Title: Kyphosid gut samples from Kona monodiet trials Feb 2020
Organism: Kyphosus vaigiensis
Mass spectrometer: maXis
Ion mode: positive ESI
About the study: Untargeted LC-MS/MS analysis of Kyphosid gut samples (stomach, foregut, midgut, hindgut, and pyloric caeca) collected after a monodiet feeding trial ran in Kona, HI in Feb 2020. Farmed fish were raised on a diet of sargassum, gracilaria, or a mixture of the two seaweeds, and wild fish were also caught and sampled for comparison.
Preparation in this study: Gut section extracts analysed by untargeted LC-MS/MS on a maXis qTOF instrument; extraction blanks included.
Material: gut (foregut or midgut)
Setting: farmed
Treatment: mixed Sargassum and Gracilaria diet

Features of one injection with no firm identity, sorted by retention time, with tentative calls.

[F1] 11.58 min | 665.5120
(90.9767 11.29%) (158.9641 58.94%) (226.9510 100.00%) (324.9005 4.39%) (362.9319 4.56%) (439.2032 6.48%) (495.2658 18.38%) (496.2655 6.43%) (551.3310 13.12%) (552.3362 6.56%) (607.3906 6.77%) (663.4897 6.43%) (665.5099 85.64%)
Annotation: Likely inorganic or metal-containing ion.

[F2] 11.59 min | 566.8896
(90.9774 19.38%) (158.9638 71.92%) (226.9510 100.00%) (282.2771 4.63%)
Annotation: Likely inorganic or metal-containing ion.

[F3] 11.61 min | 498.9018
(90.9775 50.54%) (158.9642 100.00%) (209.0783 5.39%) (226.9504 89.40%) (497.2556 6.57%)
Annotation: Probably not a sample metabolite as such: salt cluster ion, C7H3O10F6Na6+.
